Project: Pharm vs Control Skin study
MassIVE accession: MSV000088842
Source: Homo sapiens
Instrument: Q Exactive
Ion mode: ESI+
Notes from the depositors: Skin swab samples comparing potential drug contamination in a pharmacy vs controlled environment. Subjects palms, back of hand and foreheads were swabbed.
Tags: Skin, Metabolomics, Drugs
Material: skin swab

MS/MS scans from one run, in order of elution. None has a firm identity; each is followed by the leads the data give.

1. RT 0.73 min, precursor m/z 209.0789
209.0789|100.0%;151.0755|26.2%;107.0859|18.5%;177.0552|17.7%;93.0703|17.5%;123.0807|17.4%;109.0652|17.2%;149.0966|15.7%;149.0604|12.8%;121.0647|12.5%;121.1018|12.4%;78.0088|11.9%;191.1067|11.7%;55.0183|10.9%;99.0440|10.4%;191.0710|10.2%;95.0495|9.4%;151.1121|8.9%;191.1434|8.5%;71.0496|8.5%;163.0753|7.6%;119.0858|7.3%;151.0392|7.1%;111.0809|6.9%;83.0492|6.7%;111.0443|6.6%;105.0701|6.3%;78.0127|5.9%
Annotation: C9H14NaO4+; most likely C9H14O4 as [M+Na]+. No structure assigned. This ion alone may not settle the call. (p = 0.80).
Fragment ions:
- 209.0789 precursor
- 151.0755 C9H11O2+ (loss of H3NaO2)
- 149.0604 C9H9O2+ (loss of H5NaO2)
- 121.0647 C8H9O+ (loss of CH5NaO3)
- 111.0809 C7H11O+ (loss of C2H3NaO3)
- 111.0443 C6H7O2+ (loss of C3H7NaO2)
- 109.0652 C7H9O+ (loss of C2H5NaO3)
- 107.0859 C8H11+ (loss of CH3NaO4)
- 105.0701 C8H9+ (loss of CH5NaO4)
- 99.0440 C5H7O2+ (loss of C4H7NaO2)
- 95.0495 C6H7O+ (loss of C3H7NaO3)
- 93.0703 C7H9+ (loss of C2H5NaO4)
- 83.0492 C5H7O+ (loss of C4H7NaO3)
- 71.0496 C4H7O+ (loss of C5H7NaO3)
- 55.0183 C3H3O+ (loss of C6H11NaO3)

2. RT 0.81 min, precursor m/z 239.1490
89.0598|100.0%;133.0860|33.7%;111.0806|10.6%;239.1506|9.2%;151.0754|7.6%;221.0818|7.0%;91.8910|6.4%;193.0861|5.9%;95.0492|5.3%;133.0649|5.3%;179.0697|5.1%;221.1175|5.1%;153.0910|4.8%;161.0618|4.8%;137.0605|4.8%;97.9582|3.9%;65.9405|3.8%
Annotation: Likely pentaethylene glycol, OCCOCCOCCOCCOCCO (C10H22O6, [M+H]+). (p = 0.87).
Structure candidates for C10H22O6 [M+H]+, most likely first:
- 0.87 pentaethylene glycol, OCCOCCOCCOCCOCCO
- 0.13 not listed
Fragment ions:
- 239.1506 precursor
- 153.0910 C9H13O2+ (loss of CH10O4)
- 151.0754 C9H11O2+ (loss of CH12O4)
- 137.0605 C8H9O2+ (loss of C2H14O4)
- 133.0860 C6H13O3+ (piece *CCOCCOCCO)
- 111.0806 C7H11O+ (loss of C3H12O5)
- 95.0492 C6H7O+ (loss of C4H16O5)
- 89.0598 C4H9O2+ (piece *CCOCCO)

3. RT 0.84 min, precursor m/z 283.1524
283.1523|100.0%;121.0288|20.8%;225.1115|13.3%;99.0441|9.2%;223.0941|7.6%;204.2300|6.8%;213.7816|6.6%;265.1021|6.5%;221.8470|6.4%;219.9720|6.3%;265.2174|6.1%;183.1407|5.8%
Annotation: Best ion formula, uncertain: C13H24NaO5+. This scan alone may not settle the call.

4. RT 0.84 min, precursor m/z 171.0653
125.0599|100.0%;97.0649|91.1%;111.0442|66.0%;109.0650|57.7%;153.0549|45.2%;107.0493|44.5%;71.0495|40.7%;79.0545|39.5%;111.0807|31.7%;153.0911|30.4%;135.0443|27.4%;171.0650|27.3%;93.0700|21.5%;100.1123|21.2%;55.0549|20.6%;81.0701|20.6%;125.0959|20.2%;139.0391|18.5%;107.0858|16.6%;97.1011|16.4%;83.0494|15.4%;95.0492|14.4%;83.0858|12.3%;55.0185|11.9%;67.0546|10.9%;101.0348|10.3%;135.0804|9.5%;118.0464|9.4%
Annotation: C8H11O4+; most likely C8H10O4 as [M+H]+. No structure assigned. (p = 0.77).
Structure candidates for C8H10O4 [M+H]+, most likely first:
- 0.07 3,4-dihydroxyphenylglycol, OCC(O)c1ccc(O)c(O)c1
- 0.03 1,6-dihydroxy-2-methylcyclohexa-2,4-dienecarboxylic acid, CC1=CC=CC(O)C1(O)C(=O)O
- 0.90 not listed
Fragment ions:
- 171.0650 precursor
- 153.0549 C8H9O3+ (loss of H2O)
- 139.0391 C7H7O3+ (loss of CH4O)
- 135.0443 C8H7O2+ (loss of 2 H2O)
- 125.0599 C7H9O2+ (loss of CH2O2)
- 111.0442 C6H7O2+ (loss of C2H4O2)
- 109.0650 C7H9O+ (loss of CH2O3)
- 107.0493 C7H7O+ (loss of CH2O2 + H2O)
- 97.0649 C6H9O+ (loss of C2H2O3)
- 95.0492 C6H7O+ (loss of C2H4O3)
- 93.0700 C7H9+ (loss of CH2O4)
- 83.0858 C6H11+ (loss of C2O4)
- 83.0494 C5H7O+ (loss of C3H4O3)
- 81.0701 C6H9+ (loss of C2H2O4)
- 79.0545 C6H7+ (loss of C2H4O4)
- 71.0495 C4H7O+ (loss of C4H4O3)
- 67.0546 C5H7+ (loss of C3H4O4)
- 55.0549 C4H7+ (loss of C4H4O4)
- 55.0185 C3H3O+ (loss of C5H8O3)

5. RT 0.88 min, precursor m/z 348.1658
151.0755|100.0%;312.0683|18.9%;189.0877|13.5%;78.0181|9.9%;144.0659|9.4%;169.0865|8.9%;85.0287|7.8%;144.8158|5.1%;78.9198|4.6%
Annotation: C15H26NO8+; most likely C15H22O8 as [M+NH4]+. No structure assigned. (p = 0.75).
Structure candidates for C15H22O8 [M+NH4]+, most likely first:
- 0.13 COc1cc(CCO)ccc1OC1OC(CO)C(O)C(O)C1O
- 0.04 1-(p-Hydroxyphenyl)propylene glycol 4'-glucoside, CC(O)C(O)c1ccc(OC2OC(CO)C(O)C(O)C2O)cc1
- 0.04 COc1cc(CCOC2OC(CO)C(O)C(O)C2O)ccc1O
- 0.79 not listed
Fragment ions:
- 169.0865 C9H13O3+ (loss of C6H13NO5)
- 151.0755 C9H11O2+ (loss of C6H15NO6)
- 85.0287 C4H5O2+

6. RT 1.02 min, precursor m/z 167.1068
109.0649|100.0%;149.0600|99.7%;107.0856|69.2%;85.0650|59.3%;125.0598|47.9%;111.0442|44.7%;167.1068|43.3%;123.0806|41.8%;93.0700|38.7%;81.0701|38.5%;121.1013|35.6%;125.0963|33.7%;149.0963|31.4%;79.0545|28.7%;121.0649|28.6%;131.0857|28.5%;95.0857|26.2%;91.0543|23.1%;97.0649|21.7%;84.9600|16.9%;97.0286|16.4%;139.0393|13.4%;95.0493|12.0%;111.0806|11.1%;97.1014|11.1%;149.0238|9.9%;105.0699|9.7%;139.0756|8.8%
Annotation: C10H15O2+; most likely C10H14O2 as [M+H]+. No structure assigned. (p = 0.85).
Fragment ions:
- 167.1068 precursor
- 149.0963 C10H13O+ (loss of H2O)
- 139.0756 C8H11O2+ (loss of C2H4)
- 131.0857 C10H11+ (loss of 2 H2O)
- 125.0598 C7H9O2+ (loss of C3H6)
- 121.1013 C9H13+ (loss of CH2O2)
- 121.0649 C8H9O+ (loss of C2H6O)
- 111.0806 C7H11O+ (loss of C3H4O)
- 111.0442 C6H7O2+ (loss of C4H8)
- 109.0649 C7H9O+ (loss of C3H6O)
- 107.0856 C8H11+ (loss of C2H4O2)
- 105.0699 C8H9+ (loss of C2H6O2)
- 97.1014 C7H13+ (loss of C3H2O2)
- 97.0649 C6H9O+ (loss of C4H6O)
- 97.0286 C5H5O2+ (loss of C5H10)
- 95.0857 C7H11+ (loss of C3H4O2)
- 95.0493 C6H7O+ (loss of C4H8O)
- 93.0700 C7H9+ (loss of C3H6O2)
- 91.0543 C7H7+ (loss of C3H8O2)
- 85.0650 C5H9O+ (loss of C5H6O)
- 81.0701 C6H9+ (loss of C4H6O2)
- 79.0545 C6H7+ (loss of C4H8O2)

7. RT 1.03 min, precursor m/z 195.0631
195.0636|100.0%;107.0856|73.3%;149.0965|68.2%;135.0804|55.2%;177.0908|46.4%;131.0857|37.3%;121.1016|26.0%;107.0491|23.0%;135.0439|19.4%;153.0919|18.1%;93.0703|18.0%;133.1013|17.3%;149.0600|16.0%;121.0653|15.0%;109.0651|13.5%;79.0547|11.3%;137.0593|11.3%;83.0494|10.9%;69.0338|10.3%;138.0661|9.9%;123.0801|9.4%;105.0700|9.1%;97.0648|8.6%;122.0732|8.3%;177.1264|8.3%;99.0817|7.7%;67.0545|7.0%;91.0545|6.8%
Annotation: Best ion formula, uncertain: C8H12NaO4+.

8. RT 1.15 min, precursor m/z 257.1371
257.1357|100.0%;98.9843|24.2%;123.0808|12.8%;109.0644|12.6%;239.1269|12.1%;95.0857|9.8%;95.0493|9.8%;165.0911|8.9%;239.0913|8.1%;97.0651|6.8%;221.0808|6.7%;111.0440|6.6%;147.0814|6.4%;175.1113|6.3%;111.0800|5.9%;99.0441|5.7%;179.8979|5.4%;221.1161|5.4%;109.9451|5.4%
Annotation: Neutral losses: H2O to 239.1269, 2 H2O to 221.1161, C6H10O4 to 111.0800. By mass alone: 165.0911 C10H13O2+, 111.0440 C6H7O2+, 99.0441 C5H7O2+, 97.0651 C6H9O+, 95.0857 C7H11+, 95.0493 C6H7O+.

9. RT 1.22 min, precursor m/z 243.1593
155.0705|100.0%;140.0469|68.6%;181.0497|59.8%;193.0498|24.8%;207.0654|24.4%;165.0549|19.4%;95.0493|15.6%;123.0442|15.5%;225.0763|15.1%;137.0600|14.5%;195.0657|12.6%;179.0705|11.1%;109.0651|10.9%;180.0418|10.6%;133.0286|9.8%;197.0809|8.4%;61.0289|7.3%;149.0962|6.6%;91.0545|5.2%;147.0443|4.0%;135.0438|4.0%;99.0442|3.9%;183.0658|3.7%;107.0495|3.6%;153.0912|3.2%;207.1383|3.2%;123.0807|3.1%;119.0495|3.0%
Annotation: Best ion formula, uncertain: C13H23O4+. (p = 0.77).
Fragment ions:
- 155.0705 C8H11O3+ (loss of C5H12O)
- 149.0962 C10H13O+ (loss of C3H10O3)
- 140.0469 C7H8O3+•
- 123.0442 C7H7O2+ (loss of C6H16O2)
- 109.0651 C7H9O+ (loss of C6H14O3)
- 95.0493 C6H7O+ (loss of C7H16O3)
- 91.0545 C7H7+ (loss of C6H16O4)
- 61.0289 C2H5O2+ (loss of C11H18O2)

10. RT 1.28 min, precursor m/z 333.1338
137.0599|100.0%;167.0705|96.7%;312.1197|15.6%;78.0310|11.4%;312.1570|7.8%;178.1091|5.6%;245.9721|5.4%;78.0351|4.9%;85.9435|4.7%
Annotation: Best ion formula, uncertain: C18H21O6+. (p = 0.86).
Fragment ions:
- 167.0705 C9H11O3+ (loss of C9H10O3)
- 137.0599 C8H9O2+ (loss of C10H12O4)

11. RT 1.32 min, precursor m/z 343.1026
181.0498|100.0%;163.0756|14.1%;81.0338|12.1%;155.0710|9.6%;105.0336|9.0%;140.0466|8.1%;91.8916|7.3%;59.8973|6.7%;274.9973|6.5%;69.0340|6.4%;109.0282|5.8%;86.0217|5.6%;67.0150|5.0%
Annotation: Likely COc1cc(C(=O)OCC2OC(O)C(O)C(O)C2O)cc(OC)c1O or a close isomer (C15H20O10, [M+H-H2O]+). (p = 0.70).
Structure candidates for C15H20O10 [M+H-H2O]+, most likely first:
- 0.70 COc1cc(C(=O)OCC2OC(O)C(O)C(O)C2O)cc(OC)c1O
- 0.30 not listed
Fragment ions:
- 181.0498 C9H9O4+ (loss of C6H10O5)
- 163.0756 C10H11O2+ (loss of C5H8O7)
- 155.0710 C8H11O3+ (loss of C7H8O6)
- 109.0282 C6H5O2+
- 105.0336 C7H5O+
- 81.0338 C5H5O+
- 69.0340 C4H5O+

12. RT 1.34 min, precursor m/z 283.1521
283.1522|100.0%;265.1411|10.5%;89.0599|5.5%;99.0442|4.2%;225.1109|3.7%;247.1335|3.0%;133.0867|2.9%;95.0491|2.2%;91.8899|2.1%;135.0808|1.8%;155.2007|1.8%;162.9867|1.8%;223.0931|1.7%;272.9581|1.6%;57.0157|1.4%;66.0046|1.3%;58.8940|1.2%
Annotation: Best ion formula, uncertain: C13H24NaO5+. This spectrum alone may not be enough to confirm it. (p = 0.72).
Fragment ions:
- 283.1522 precursor
- 265.1411 C13H22NaO4+ (loss of H2O)
- 225.1109 C10H18NaO4+ (loss of C3H6O)
- 135.0808 C9H11O+ (loss of C4H13NaO4)
- 133.0867 C6H13O3+ (loss of C7H11NaO2)
- 99.0442 C5H7O2+ (loss of C8H17NaO3)
- 95.0491 C6H7O+ (loss of C7H17NaO4)
- 89.0599 C4H9O2+ (loss of C9H15NaO3)

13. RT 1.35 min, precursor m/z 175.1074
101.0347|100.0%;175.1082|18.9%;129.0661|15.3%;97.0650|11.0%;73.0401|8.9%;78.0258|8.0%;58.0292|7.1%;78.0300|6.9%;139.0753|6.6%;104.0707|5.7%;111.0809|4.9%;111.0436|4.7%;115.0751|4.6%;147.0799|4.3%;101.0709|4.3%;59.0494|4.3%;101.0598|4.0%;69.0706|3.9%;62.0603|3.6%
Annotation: C7H15N2O3+; most likely C7H14N2O3 as [M+H]+. No structure assigned. (p = 0.83).
Structure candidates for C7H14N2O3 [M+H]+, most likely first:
- 0.34 4,5-diethoxyimidazolidin-2-one, CCOC1NC(=O)NC1OCC
- 0.66 not listed
Fragment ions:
- 175.1082 precursor
- 129.0661 C5H9N2O2+ (loss of C2H6O)
- 115.0751 C6H11O2+ (loss of CH4N2O)
- 111.0436 C6H7O2+ (loss of CH8N2O)
- 104.0707 C4H10NO2+ (loss of C3H5NO)
- 101.0709 C4H9N2O+ (loss of C3H6O2)
- 101.0598 C5H9O2+ (loss of C2H6N2O)
- 101.0347 C3H5N2O2+ (loss of C4H10O)
- 97.0650 C6H9O+ (loss of CH6N2O2)
- 73.0401 C2H5N2O+ (loss of C5H10O2)
- 59.0494 C3H7O+ (loss of C4H8N2O2)
- 58.0292 C2H4NO+ (loss of C5H11NO2)

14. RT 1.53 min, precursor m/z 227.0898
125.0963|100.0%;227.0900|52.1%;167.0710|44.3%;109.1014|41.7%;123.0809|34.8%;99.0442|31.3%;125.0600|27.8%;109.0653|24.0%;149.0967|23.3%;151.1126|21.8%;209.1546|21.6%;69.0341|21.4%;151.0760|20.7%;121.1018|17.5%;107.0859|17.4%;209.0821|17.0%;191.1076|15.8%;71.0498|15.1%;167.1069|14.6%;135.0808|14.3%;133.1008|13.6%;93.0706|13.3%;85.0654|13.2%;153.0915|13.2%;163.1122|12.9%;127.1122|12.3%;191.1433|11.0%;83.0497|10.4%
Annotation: Best ion formula, uncertain: C9H16NaO5+. This ion alone may not settle the call. (p = 0.59).
Fragment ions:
- 227.0900 precursor
- 167.0710 C9H11O3+ (loss of H5NaO2)
- 153.0915 C9H13O2+ (loss of H3NaO3)
- 151.0760 C9H11O2+ (loss of H5NaO3)
- 135.0808 C9H11O+ (loss of H5NaO4)
- 125.0600 C7H9O2+ (loss of C2H7NaO3)
- 109.1014 C8H13+ (loss of CH3NaO5)
- 109.0653 C7H9O+ (loss of C2H7NaO4)
- 107.0859 C8H11+ (loss of CH5NaO5)
- 99.0442 C5H7O2+ (loss of C4H9NaO3)
- 93.0706 C7H9+ (loss of C2H7NaO5)
- 85.0654 C5H9O+ (loss of C4H7NaO4)
- 83.0497 C5H7O+ (loss of C4H9NaO4)
- 71.0498 C4H7O+ (loss of C5H9NaO4)
- 69.0341 C4H5O+ (loss of C5H11NaO4)

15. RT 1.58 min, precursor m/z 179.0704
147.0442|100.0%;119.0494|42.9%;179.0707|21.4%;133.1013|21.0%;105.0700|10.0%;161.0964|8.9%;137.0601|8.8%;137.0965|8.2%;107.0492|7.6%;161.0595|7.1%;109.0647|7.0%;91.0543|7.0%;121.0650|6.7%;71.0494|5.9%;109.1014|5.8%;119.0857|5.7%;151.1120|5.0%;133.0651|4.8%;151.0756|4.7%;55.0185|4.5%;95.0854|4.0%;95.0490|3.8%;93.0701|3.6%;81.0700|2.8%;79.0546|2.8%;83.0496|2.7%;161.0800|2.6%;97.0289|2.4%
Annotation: [M+H]+ of C10H10O3; a weak lead is Methyl 4-hydroxycinnamate, COC(=O)C=Cc1ccc(O)cc1 or something close to it. (p = 0.53).
Structure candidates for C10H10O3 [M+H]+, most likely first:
- 0.39 Methyl 4-hydroxycinnamate, COC(=O)C=Cc1ccc(O)cc1
- 0.07 Coniferyl aldehyde, COc1cc(C=CC=O)ccc1O
- 0.54 not listed
Fragment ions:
- 179.0707 precursor
- 161.0595 C10H9O2+ (loss of H2O)
- 151.0756 C9H11O2+ (loss of CO)
- 147.0442 C9H7O2+ (loss of CH4O)
- 137.0601 C8H9O2+ (loss of C2H2O)
- 133.0651 C9H9O+ (loss of CH2O2)
- 121.0650 C8H9O+ (loss of C2H2O2)
- 119.0494 C8H7O+ (loss of C2H4O2)
- 109.0647 C7H9O+ (loss of C3H2O2)
- 107.0492 C7H7O+ (loss of C3H4O2)
- 105.0700 C8H9+ (loss of C2H2O3)
- 91.0543 C7H7+ (loss of C3H4O3)
- 71.0494 C4H7O+ (loss of C6H4O2)
- 55.0185 C3H3O+ (loss of C7H8O2)

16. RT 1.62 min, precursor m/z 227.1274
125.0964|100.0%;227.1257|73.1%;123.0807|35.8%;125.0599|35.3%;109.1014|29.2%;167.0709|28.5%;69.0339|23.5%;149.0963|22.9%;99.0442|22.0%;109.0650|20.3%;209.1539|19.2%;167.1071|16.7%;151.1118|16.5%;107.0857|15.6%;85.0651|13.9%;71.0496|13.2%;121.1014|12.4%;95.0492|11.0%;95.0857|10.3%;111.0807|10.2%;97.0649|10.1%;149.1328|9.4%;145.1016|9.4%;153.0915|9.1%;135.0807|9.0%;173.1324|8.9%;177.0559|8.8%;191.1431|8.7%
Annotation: Neutral losses: C2H4O2 to 167.1071, C5H8O4 to 95.0857. Tentative formulas, best first: C12H19O4+ 0.86. The first would be C12H18O4 as [M+H]+. Under C12H19O4+: assigned ions: 167.1071 C10H15O2+, 167.0709 C9H11O3+, 153.0915 C9H13O2+, 151.1118 C10H15O+, 149.1328 C11H17+, 149.0963 C10H13O+, 145.1016 C11H13+, 135.0807 C9H11O+, 125.0599 C7H9O2+, 121.1014 C9H13+, 111.0807 C7H11O+, 109.1014 C8H13+, 109.0650 C7H9O+, 107.0857 C8H11+, 99.0442 C5H7O2+, 97.0649 C6H9O+, 95.0857 C7H11+, 95.0492 C6H7O+, 85.0651 C5H9O+, 71.0496 C4H7O+, 69.0339 C4H5O+.

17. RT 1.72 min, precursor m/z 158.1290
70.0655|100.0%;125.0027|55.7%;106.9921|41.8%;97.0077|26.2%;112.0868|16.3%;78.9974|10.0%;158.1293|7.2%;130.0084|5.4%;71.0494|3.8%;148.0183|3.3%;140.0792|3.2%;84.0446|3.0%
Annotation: Best ion formula, uncertain: C7H16N3O+. Much of the strong signal is not assigned to this ion.

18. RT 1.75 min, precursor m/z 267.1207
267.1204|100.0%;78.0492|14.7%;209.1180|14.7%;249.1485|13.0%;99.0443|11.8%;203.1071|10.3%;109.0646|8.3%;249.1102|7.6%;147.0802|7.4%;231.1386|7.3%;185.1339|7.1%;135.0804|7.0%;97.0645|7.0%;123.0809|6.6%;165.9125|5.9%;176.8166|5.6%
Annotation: Best ion formula, uncertain: C12H20NaO5+. This scan alone may not settle the call. (p = 0.76).
Fragment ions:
- 267.1204 precursor
- 249.1102 C12H18NaO4+ (loss of H2O)
- 209.1180 C12H17O3+ (loss of H3NaO2)
- 147.0802 C10H11O+ (loss of C2H9NaO4)
- 135.0804 C9H11O+ (loss of C3H9NaO4)
- 109.0646 C7H9O+ (loss of C5H11NaO4)
- 99.0443 C5H7O2+ (loss of C7H13NaO3)
- 97.0645 C6H9O+ (loss of C6H11NaO4)

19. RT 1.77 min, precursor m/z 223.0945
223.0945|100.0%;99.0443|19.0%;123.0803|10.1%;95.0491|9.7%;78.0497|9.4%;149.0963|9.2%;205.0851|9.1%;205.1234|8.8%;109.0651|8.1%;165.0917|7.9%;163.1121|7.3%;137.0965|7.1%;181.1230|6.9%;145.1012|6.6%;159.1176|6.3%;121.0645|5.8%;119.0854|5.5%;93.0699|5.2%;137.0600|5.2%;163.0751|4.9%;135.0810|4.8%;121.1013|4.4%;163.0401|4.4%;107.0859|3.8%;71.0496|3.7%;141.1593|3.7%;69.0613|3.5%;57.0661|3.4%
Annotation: Best ion formula, uncertain: C10H16NaO4+. (p = 0.63).
Fragment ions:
- 223.0945 precursor
- 165.0917 C10H13O2+ (loss of H3NaO2)
- 163.0751 C10H11O2+ (loss of H5NaO2)
- 149.0963 C10H13O+ (loss of H3NaO3)
- 137.0965 C9H13O+ (loss of CH3NaO3)
- 137.0600 C8H9O2+ (loss of C2H7NaO2)
- 135.0810 C9H11O+ (loss of CH5NaO3)
- 121.1013 C9H13+ (loss of CH3NaO4)
- 121.0645 C8H9O+ (loss of C2H7NaO3)
- 119.0854 C9H11+ (loss of CH5NaO4)
- 109.0651 C7H9O+ (loss of C3H7NaO3)
- 107.0859 C8H11+ (loss of C2H5NaO4)
- 99.0443 C5H7O2+ (loss of C5H9NaO2)
- 95.0491 C6H7O+ (loss of C4H9NaO3)
- 93.0699 C7H9+ (loss of C3H7NaO4)
- 71.0496 C4H7O+ (loss of C6H9NaO3)
